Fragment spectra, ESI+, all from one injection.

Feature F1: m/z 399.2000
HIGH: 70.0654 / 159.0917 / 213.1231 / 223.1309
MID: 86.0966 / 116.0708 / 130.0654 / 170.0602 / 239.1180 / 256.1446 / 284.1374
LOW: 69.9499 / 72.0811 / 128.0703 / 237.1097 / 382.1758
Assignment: [M+H]+ of C21H26N4O4; probably NC(Cc1c[nH]c2ccccc12)C(=O)N1CCCC1C(=O)N1CCCC1C(=O)O or a near isomer. Likely class: Polypeptides. RT 173 s.
Fragment ions: m/z 70.0654 C4H8N+ | m/z 72.0811 C4H10N+ | m/z 86.0966 C5H12N+ | m/z 116.0708 C5H10NO2+ | m/z 128.0703 C6H10NO2+ | m/z 130.0654 C9H8N+ | m/z 159.0917 C10H11N2+ | m/z 170.0602 C11H8NO+ | m/z 213.1231 C10H17N2O3+ loss of C11H10N2O | m/z 223.1309 C11H17N3O2+• | m/z 239.1180 C15H15N2O+ loss of C6H12N2O3 | m/z 256.1446 C15H18N3O+ loss of C6H9NO3 | m/z 382.1758 C21H24N3O4+ loss of NH3
Candidates for C21H26N4O4 [M+H]+, with the chance of each: NC(Cc1c[nH]c2ccccc12)C(=O)N1CCCC1C(=O)N1CCCC1C(=O)O: 74% | not listed: 26%

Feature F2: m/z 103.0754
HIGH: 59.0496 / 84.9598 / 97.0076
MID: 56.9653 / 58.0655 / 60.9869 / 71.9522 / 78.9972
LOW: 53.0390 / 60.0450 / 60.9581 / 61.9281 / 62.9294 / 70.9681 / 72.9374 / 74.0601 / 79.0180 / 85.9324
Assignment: Composition C5H11O2+; not identified further. Much of the strong signal is not assigned to this ion. RT 179 s.

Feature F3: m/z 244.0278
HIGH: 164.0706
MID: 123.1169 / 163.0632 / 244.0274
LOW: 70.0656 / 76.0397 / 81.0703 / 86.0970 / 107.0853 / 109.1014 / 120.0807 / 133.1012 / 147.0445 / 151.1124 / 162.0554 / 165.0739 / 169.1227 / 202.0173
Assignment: Likely formula C9H9NO5S ([M+H]+, ion C9H10NO5S+). RT 171 s.
Fragment ions: m/z 76.0397 C2H6NO2+ loss of C7H4O3S | m/z 163.0632 C9H9NO2+• | m/z 164.0706 C9H10NO2+ loss of SO3 | m/z 244.0274 C9H10NO5S+ (precursor)
Candidates for C9H9NO5S [M+H]+, with the chance of each: O=C1CCc2cc(OS(=O)(=O)O)ccc2N1 (in silico): 16% | not listed: 84%

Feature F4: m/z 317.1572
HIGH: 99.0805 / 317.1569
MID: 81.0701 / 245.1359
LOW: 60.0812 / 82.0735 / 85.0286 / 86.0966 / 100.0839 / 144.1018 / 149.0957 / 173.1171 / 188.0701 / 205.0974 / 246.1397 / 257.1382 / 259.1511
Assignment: Low-mass fragments fit 99.0805 C6H11O+, 86.0966 C5H12N+, 85.0286 C4H5O2+, 81.0701 C6H9+, 60.0812 C3H10N+. Tentative formulas, best first: C13H26NaO7+ 0.49. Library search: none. RT 169 s.

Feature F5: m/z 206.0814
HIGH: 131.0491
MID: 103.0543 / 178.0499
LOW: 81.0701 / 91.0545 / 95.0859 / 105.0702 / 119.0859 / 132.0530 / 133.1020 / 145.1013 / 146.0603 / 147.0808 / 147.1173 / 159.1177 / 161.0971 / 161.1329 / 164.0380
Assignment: Likely formula C11H11NO3 ([M+H]+, ion C11H12NO3+). RT 183 s.
Fragment ions: m/z 91.0545 C7H7+ loss of C4H5NO3 | m/z 103.0543 C8H7+ loss of C3H5NO3 | m/z 119.0859 C9H11+ loss of C2HNO3 | m/z 131.0491 C9H7O+ loss of C2H5NO2 | m/z 147.0808 C10H11O+ loss of CHNO2 | m/z 178.0499 C9H8NO3+ loss of C2H4
Candidates for C11H11NO3 [M+H]+, with the chance of each: N-Cinnamoylglycine, O=C(O)CNC(=O)C=Cc1ccccc1: 17% | not listed: 83%

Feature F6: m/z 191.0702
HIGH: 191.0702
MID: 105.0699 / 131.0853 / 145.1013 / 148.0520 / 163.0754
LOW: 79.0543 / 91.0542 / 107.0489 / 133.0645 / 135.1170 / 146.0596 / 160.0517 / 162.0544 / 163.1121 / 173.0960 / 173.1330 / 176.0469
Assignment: [M+H-H2O]+ of C11H12O4; a weak lead is 3,4-Dimethoxycinnamic acid, COc1ccc(C=CC(=O)O)cc1OC or something close to it. RT 180 s.
Fragment ions: m/z 79.0543 C6H7+ loss of C5H4O3 | m/z 91.0542 C7H7+ loss of C4H4O3 | m/z 105.0699 C8H9+ loss of C3H2O3 | m/z 107.0489 C7H7O+ loss of C4H4O2 | m/z 133.0645 C9H9O+ loss of C2H2O2 | m/z 148.0520 C9H8O2+• | m/z 160.0517 C10H8O2+• | m/z 163.0754 C10H11O2+ loss of CO | m/z 176.0469 C10H8O3+• | m/z 191.0702 C11H11O3+ (precursor)
Candidates for C11H12O4 [M+H-H2O]+, with the chance of each: 3,4-Dimethoxycinnamic acid, COc1ccc(C=CC(=O)O)cc1OC: 44% | 3,5-Dimethoxycinnamic acid, COc1cc(C=CC(=O)O)cc(OC)c1: 3% | not listed: 53%

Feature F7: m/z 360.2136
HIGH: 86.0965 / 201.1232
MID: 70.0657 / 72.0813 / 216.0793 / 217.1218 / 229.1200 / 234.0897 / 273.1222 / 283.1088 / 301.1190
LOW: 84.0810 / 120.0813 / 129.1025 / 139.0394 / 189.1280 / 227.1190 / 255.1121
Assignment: Tentative composition C16H30N3O6+. This spectrum alone may not be enough to confirm it. RT 170 s.
Fragment ions: m/z 70.0657 C4H8N+ | m/z 72.0813 C4H10N+ | m/z 84.0810 C5H10N+ | m/z 86.0965 C5H12N+ | m/z 120.0813 C8H10N+ | m/z 129.1025 C6H13N2O+ | m/z 139.0394 C7H7O3+ | m/z 189.1280 C13H17O+ loss of C3H13N3O5 | m/z 201.1232 C9H17N2O3+ loss of C7H13NO3 | m/z 217.1218 C14H17O2+ loss of C2H13N3O4 | m/z 227.1190 C14H15N2O+ loss of C2H15NO5 | m/z 229.1200 C13H15N3O+• | m/z 234.0897 C13H14O4+•

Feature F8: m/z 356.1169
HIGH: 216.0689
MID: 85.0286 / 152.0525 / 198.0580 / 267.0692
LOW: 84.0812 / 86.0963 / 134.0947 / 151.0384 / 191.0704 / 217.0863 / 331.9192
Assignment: Likely formula C16H21NO6S ([M+H]+, ion C16H22NO6S+). RT 171 s.
Fragment ions: m/z 84.0812 C5H10N+ | m/z 85.0286 C4H5O2+ | m/z 86.0963 C5H12N+ | m/z 151.0384 C8H7O3+ | m/z 152.0525 C8H10NS+ | m/z 191.0704 C11H11O3+ loss of C5H11NO3S | m/z 198.0580 C9H12NO2S+ loss of C7H10O4 | m/z 216.0689 C9H14NO3S+ loss of C7H8O3 | m/z 217.0863 C13H13O3+ loss of C3H9NO3S | m/z 267.0692 C13H15O4S+ loss of C3H7NO2

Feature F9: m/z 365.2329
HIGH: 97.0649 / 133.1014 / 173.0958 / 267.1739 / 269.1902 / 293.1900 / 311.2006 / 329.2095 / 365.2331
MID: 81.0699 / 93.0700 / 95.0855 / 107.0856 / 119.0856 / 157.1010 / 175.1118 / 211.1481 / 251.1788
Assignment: Losses from the precursor: 3 H2O to 311.2006. Low-mass fragments fit 157.1010 C12H13+, 133.1014 C10H13+, 119.0856 C9H11+, 107.0856 C8H11+, 97.0649 C6H9O+, 95.0855 C7H11+, 93.0700 C7H9+, 81.0699 C6H9+. Tentative formulas, best first: C22H29N4O+ 0.13. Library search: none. RT 171 s.

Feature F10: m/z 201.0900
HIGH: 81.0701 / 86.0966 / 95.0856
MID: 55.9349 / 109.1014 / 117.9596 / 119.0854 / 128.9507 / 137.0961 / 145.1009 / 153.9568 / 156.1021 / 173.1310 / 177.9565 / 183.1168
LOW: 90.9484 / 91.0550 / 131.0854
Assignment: Low-mass fragments fit 145.1009 C11H13+, 137.0961 C9H13O+, 131.0854 C10H11+, 119.0854 C9H11+, 109.1014 C8H13+, 95.0856 C7H11+, 91.0550 C7H7+, 86.0966 C5H12N+, 81.0701 C6H9+. No confident formula. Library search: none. RT 175 s.

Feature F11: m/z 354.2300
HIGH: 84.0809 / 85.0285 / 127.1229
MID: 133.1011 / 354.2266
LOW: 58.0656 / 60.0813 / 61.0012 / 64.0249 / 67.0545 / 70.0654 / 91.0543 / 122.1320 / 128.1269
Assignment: Low-mass fragments fit 133.1011 C10H13+, 127.1229 C7H15N2+, 91.0543 C7H7+, 85.0285 C4H5O2+, 84.0809 C5H10N+, 67.0545 C5H7+, 60.0813 C3H10N+. Tentative formulas, best first: C18H33N3O2P+ 0.09. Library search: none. RT 179 s.

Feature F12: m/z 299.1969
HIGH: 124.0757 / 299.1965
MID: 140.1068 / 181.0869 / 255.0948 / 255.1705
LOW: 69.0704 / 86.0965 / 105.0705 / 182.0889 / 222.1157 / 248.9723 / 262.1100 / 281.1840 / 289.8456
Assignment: Low-mass fragments fit 124.0757 C7H10NO+, 86.0965 C5H12N+. No confident formula. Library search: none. RT 174 s.

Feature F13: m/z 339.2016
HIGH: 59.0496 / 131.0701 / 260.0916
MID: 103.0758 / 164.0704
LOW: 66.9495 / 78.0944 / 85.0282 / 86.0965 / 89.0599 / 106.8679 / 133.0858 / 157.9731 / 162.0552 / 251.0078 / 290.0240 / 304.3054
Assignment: Low-mass fragments fit 133.0858 C6H13O3+, 103.0758 C5H11O2+, 89.0599 C4H9O2+, 86.0965 C5H12N+, 85.0282 C4H5O2+, 59.0496 C3H7O+. No confident formula. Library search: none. RT 179 s.

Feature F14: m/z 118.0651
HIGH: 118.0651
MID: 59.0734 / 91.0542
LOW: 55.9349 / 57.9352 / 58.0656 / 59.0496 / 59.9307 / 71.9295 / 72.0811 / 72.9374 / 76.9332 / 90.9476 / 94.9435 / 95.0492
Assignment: Composition C8H8N+; not identified further. RT 178 s.

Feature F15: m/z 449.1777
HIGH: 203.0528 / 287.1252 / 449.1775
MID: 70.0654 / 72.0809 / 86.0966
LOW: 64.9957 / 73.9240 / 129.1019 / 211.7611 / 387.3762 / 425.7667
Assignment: Losses from the precursor: C6H10O5 to 287.1252. Low-mass fragments fit 86.0966 C5H12N+, 72.0809 C4H10N+, 70.0654 C4H8N+. Tentative formulas, best first: C19H33N2O6S2+ 0.12. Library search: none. RT 180 s.

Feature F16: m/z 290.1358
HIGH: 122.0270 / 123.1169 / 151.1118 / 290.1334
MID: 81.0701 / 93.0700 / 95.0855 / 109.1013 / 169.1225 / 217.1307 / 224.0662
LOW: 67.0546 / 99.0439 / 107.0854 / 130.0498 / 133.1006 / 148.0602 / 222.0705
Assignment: Low-mass fragments fit 169.1225 C10H17O2+, 151.1118 C10H15O+, 133.1006 C10H13+, 130.0498 C5H8NO3+, 123.1169 C9H15+, 109.1013 C8H13+, 107.0854 C8H11+, 99.0439 C5H7O2+, 95.0855 C7H11+, 93.0700 C7H9+, 81.0701 C6H9+, 67.0546 C5H7+. No confident formula. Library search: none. RT 182 s.

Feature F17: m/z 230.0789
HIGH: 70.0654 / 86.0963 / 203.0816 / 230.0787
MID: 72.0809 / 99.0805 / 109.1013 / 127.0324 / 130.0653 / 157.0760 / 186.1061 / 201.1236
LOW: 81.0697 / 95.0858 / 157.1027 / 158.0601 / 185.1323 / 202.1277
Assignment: Low-mass fragments fit 157.0760 C10H9N2+, 130.0653 C9H8N+, 99.0805 C6H11O+, 95.0858 C7H11+, 86.0963 C5H12N+, 81.0697 C6H9+, 72.0809 C4H10N+, 70.0654 C4H8N+. No confident formula. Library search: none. RT 170 s.

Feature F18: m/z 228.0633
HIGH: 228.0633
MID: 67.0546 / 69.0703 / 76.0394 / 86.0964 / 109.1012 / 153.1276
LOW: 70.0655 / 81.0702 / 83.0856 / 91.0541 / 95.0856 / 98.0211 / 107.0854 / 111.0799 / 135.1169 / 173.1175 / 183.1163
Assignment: Likely formula C11H11NO3 ([M+Na]+, ion C11H11NNaO3+). Another ion of the same compound would help confirm this. RT 184 s.
Fragment ions: m/z 67.0546 C5H7+ loss of C6H4NNaO3 | m/z 69.0703 C5H9+ loss of C6H2NNaO3 | m/z 70.0655 C4H8N+ loss of C7H3NaO3 | m/z 76.0394 C2H6NO2+ loss of C9H5NaO | m/z 81.0702 C6H9+ loss of C5H2NNaO3 | m/z 91.0541 C7H7+ loss of C4H4NNaO3 | m/z 98.0211 C2H5NNaO2+ loss of C9H6O | m/z 107.0854 C8H11+ loss of C3NNaO3 | m/z 228.0633 C11H11NNaO3+ (precursor)

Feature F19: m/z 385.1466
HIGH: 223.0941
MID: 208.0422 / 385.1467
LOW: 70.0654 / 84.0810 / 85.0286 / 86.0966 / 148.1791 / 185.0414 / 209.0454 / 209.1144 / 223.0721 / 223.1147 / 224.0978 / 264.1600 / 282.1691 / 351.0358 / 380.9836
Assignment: Losses from the precursor: C6H10O5 to 223.0941. Low-mass fragments fit 86.0966 C5H12N+, 85.0286 C4H5O2+, 70.0654 C4H8N+. No confident formula. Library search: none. RT 174 s.

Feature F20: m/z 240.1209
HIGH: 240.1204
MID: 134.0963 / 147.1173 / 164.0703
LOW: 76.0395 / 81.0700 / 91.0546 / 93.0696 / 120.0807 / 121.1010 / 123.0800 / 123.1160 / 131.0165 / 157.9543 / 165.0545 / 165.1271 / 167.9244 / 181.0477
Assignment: Likely formula C10H19NO4 ([M+Na]+, ion C10H19NNaO4+). Likely class: Carboxylic acids and derivatives. Another ion of the same compound would help confirm this. RT 179 s.
Fragment ions: m/z 76.0395 C2H6NO2+ loss of C8H13NaO2 | m/z 81.0700 C6H9+ loss of C4H10NNaO4 | m/z 91.0546 C7H7+ loss of C3H12NNaO4 | m/z 93.0696 C7H9+ loss of C3H10NNaO4 | m/z 120.0807 C8H10N+ loss of C2H9NaO4 | m/z 121.1010 C9H13+ loss of CH6NNaO4 | m/z 123.0800 C8H11O+ loss of C2H8NNaO3 | m/z 123.1160 C9H15+ loss of CH4NNaO4 | m/z 134.0963 C9H12N+ loss of CH7NaO4 | m/z 181.0477 C7H10NaO4+ loss of C3H9N | m/z 240.1204 C10H19NNaO4+ (precursor)

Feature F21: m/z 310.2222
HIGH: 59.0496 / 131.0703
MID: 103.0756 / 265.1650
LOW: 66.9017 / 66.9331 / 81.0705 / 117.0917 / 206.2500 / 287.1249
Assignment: Likely formula C14H28O6 ([M+NH4]+, ion C14H32NO6+). RT 177 s.
Fragment ions: m/z 59.0496 C3H7O+ | m/z 81.0705 C6H9+ | m/z 103.0756 C5H11O2+ | m/z 117.0917 C6H13O2+ loss of C8H19NO4 | m/z 131.0703 C6H11O3+ loss of C8H21NO3 | m/z 265.1650 C12H25O6+ loss of C2H7N

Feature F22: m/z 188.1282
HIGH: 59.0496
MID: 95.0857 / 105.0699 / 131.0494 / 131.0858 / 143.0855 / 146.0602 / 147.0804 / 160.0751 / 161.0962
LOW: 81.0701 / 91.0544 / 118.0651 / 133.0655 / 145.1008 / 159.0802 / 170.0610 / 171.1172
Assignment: Composition C9H18NO3+; not identified further. RT 182 s.

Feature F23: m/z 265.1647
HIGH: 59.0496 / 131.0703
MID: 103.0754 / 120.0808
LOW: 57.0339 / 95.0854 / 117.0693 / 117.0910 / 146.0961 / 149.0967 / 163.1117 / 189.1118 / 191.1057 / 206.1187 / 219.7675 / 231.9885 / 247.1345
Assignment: Tentative formulas, best first: C12H25O6+ 0.87. If right, neutral C12H24O6, [M+H]+. Under C12H25O6+: assigned ions: 149.0967 C10H13O+, 131.0703 C6H11O3+, 117.0910 C6H13O2+, 103.0754 C5H11O2+, 59.0496 C3H7O+. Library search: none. RT 175 s.

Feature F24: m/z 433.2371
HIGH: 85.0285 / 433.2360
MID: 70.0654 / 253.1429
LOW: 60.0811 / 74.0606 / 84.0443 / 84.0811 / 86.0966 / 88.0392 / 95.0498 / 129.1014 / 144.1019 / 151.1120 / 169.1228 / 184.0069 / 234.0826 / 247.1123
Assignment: Tentative formulas, best first: C20H37N2O6S+ 0.60. If right, neutral C20H36N2O6S, [M+H]+. Under C20H37N2O6S+: fragment formulas: 253.1429 C14H21O4+, 247.1123 C10H19N2O3S+, 184.0069 C7H6NO3S+, 169.1228 C10H17O2+, 151.1120 C10H15O+, 144.1019 C7H14NO2+, 129.1014 C6H13N2O+, 95.0498 C6H7O+, 88.0392 C3H6NO2+, 86.0966 C5H12N+, 85.0285 C4H5O2+, 84.0811 C5H10N+, 84.0443 C4H6NO+, 74.0606 C3H8NO+, 70.0654 C4H8N+, 60.0811 C3H10N+. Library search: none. RT 170 s.

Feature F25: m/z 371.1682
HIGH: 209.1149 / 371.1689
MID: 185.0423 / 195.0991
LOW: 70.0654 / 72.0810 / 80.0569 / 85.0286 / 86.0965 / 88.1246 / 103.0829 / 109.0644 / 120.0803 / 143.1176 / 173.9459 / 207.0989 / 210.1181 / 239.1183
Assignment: Losses from the precursor: C6H10O5 to 209.1149. Low-mass fragments fit 86.0965 C5H12N+, 70.0654 C4H8N+. No confident formula. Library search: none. RT 173 s.

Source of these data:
Sample origin: Mus musculus
Mass spectrometer: Q Exactive
Material: kidney
Extract: methanol-water (1:1)
Method: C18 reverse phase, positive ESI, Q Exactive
Sex: female
Study: ABX 3D Mouse Plates 17-21
